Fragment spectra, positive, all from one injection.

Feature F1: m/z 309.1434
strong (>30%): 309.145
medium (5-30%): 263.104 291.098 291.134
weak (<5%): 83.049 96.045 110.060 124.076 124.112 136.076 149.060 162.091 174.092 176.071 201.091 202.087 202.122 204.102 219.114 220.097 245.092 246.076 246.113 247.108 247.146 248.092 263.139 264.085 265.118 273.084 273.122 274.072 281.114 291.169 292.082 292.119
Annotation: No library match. No formula scored well. By mass alone: 136.076 C8H10NO+, 124.112 C8H14N+, 124.076 C7H10NO+, 110.060 C6H8NO+, 96.045 C5H6NO+, 83.049 C5H7O+. RT = 121 s

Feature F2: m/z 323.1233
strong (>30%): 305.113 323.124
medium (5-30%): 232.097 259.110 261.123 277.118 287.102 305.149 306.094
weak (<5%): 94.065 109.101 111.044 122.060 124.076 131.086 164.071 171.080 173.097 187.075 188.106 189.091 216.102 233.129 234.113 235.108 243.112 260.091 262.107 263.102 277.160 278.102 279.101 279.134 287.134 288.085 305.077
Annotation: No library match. No formula scored well. By mass alone: 122.060 C7H8NO+, 94.065 C6H8N+. RT = 123 s

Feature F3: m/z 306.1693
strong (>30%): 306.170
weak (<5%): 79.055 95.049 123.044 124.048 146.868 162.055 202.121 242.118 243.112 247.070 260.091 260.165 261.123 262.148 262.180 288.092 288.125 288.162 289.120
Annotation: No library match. No formula scored well. By mass alone: 123.044 C7H7O2+, 95.049 C6H7O+, 79.055 C6H7+. RT = 125 s

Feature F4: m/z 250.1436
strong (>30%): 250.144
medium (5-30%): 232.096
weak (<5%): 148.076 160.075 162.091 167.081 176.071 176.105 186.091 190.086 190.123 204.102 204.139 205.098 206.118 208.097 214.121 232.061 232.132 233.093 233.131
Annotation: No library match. No formula scored well. RT = 125 s

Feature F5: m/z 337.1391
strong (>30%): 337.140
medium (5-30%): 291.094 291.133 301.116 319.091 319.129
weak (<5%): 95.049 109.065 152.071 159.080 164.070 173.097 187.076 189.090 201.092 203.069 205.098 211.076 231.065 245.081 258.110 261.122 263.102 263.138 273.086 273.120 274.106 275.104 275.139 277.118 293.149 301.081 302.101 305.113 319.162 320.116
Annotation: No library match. No formula scored well. By mass alone: 152.071 C8H10NO2+, 109.065 C7H9O+, 95.049 C6H7O+. RT = 126 s

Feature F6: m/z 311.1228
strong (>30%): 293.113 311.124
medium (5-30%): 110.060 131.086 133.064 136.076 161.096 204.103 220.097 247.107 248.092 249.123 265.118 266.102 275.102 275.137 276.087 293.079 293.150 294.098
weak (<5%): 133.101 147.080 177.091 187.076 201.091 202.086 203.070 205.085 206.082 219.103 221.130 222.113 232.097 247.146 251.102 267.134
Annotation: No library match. No formula scored well. By mass alone: 136.076 C8H10NO+, 133.101 C10H13+, 133.064 C9H9O+, 131.086 C10H11+, 110.060 C6H8NO+. RT = 126 s

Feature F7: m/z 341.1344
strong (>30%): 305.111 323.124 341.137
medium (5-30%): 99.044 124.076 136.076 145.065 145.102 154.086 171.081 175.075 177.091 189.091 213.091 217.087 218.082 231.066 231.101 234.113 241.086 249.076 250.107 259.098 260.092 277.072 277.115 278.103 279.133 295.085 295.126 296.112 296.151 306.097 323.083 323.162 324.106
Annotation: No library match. No formula scored well. By mass alone: 154.086 C8H12NO2+, 145.102 C11H13+, 136.076 C8H10NO+, 124.076 C7H10NO+, 99.044 C5H7O2+. RT = 129 s

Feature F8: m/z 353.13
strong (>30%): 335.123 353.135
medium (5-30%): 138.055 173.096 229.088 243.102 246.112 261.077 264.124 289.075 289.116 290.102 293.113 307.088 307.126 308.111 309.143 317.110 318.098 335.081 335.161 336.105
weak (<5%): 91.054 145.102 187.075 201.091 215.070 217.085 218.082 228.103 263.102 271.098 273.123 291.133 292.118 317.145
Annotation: Reads as metal adduct ion. (p = 0.63). RT = 130 s

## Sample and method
Study organism: Pseudonitzschia
Instrument: Q-Exactive
Data set: Pseudonitzschia Metabolomes
Tags: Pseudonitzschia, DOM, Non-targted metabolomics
